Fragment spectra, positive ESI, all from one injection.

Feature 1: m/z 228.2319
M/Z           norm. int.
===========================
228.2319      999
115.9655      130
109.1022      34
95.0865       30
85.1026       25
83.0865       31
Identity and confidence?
Ion formula C14H30NO+; adduct and structure open. A better scan would help confirm this. RT 3 s.

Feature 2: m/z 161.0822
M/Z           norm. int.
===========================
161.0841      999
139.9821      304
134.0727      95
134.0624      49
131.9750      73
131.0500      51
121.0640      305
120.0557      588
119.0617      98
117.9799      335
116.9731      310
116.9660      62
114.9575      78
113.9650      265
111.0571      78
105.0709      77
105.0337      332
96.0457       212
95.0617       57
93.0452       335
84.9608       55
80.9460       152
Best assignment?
By mass alone: 120.0557 C6H6N3+, 93.0452 C5H5N2+. Formula: undetermined. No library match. RT 4 s.

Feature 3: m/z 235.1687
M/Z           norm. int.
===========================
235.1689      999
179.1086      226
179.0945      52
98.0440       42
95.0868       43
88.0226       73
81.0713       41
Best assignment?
Ion formula probably C15H23O2+. RT 6 s.

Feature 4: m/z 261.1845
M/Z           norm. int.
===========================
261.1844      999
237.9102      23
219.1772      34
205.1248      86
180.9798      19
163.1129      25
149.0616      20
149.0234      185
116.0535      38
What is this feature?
Ion formula probably C17H25O2+. A better scan would help confirm this. RT 8 s.

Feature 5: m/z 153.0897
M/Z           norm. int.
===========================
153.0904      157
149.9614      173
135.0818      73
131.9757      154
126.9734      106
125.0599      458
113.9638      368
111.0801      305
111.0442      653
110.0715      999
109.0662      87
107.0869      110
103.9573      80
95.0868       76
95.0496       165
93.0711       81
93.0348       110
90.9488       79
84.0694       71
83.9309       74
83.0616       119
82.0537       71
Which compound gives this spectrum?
Neutral losses: C2H2O to 111.0801. By mass alone: 125.0599 C7H9O2+, 111.0442 C6H7O2+, 95.0496 C6H7O+. Formula: undetermined. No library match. RT 11 s.

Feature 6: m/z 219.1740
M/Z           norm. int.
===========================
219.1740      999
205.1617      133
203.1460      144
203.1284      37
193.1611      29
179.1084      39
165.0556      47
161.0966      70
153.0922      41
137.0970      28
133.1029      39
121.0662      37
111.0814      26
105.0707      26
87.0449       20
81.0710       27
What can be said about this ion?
Ion formula probably C15H23O+. RT 20 s.

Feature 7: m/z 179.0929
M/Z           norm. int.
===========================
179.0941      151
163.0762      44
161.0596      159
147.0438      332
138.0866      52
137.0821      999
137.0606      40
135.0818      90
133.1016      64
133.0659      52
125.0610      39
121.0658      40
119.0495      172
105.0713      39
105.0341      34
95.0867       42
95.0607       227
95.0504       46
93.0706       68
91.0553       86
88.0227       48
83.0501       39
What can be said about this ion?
Neutral losses: C2H2O to 137.0821. Ion formula probably C8H11N4O+. A better scan would help confirm this. Estimated probability 0.78. RT 28 s.

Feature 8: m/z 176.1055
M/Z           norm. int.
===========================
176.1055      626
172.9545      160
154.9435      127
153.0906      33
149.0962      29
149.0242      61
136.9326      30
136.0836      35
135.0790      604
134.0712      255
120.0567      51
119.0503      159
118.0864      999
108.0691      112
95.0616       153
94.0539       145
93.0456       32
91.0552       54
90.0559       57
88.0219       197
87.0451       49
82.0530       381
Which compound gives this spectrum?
By mass alone: 134.0712 C7H8N3+. Formula: undetermined. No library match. RT 28 s.

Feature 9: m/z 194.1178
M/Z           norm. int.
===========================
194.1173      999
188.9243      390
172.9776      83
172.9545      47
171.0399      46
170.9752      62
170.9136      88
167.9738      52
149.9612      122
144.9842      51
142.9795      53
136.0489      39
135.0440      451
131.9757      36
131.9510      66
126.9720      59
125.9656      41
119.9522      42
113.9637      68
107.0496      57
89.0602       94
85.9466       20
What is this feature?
Neutral losses: C3H9N to 135.0440. Peaks explained: 135.0440 C8H7O2+, 107.0496 C7H7O+. Ion formula probably C11H16NO2+. RT 29 s.

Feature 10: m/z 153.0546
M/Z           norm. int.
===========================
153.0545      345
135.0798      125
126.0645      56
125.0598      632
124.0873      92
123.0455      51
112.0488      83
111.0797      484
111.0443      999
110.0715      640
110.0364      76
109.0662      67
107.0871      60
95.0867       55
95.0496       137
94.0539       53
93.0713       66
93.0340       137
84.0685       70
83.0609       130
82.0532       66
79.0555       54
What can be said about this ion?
Neutral losses: CO to 125.0598, C2H2O to 111.0443, C2H4O2 to 93.0340. Peaks explained: 125.0598 C7H9O2+, 111.0443 C6H7O2+. Likely formula C8H8O3 ([M+H]+, ion C8H9O3+). Estimated probability 0.75. RT 30 s.
Ranked candidates for C8H8O3 [M+H]+: Vanillin, COc1cc(C=O)ccc1O (12%); not listed (88%)

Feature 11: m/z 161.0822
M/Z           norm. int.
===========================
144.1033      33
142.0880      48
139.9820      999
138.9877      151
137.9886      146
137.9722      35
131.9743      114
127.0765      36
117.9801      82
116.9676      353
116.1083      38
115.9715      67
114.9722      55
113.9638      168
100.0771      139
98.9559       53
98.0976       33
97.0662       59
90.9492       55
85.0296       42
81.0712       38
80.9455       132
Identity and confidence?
Ion formula C8H9N4+; adduct and structure open. A better scan would help confirm this. Some main peaks are unassigned, so the spectrum may be mixed. RT 31 s.

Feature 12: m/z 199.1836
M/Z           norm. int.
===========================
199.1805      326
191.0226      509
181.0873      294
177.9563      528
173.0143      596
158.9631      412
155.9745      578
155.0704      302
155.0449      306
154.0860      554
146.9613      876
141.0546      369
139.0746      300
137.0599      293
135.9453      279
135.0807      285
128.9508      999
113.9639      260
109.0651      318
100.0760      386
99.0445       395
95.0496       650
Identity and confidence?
Formula: undetermined. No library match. RT 31 s.

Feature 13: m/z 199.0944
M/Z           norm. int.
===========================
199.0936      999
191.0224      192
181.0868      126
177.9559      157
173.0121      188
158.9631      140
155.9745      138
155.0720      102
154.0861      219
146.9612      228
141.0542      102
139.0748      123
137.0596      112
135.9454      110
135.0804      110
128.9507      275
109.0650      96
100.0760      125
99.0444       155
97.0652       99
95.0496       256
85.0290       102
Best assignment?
By mass alone: 154.0861 C8H12NO2+. Formula: undetermined. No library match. RT 32 s.

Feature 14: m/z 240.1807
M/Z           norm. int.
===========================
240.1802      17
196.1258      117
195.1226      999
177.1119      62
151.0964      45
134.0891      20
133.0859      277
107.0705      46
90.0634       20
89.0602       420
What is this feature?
Neutral losses: C2H7N to 195.1226. Likely 3,6,9,12-Tetraoxatetradecan-1-ol, CCOCCOCCOCCOCCO (C10H22O5, [M+NH4]+). Class: Organooxygen compounds. Estimated probability 0.73. RT 32 s.
Ranked candidates for C10H22O5 [M+NH4]+: 3,6,9,12-Tetraoxatetradecan-1-ol, CCOCCOCCOCCOCCO (73%); not listed (27%)

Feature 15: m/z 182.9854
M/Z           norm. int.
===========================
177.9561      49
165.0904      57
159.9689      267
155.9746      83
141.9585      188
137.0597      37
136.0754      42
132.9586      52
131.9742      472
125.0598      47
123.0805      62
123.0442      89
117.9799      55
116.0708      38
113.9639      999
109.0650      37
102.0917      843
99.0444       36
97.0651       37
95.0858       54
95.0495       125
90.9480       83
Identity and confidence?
Probably not a sample metabolite as such: iron adduct ion, FeC5H7N2O2+. Estimated probability 0.70. RT 33 s.

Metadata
Listed for the study as a whole: Homo sapiens, environmental samples
MS platform: Orbitrap (Q-Exactive)
Preparation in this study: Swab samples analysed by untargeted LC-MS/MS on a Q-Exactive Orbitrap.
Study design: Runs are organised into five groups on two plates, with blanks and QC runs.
Material: swab
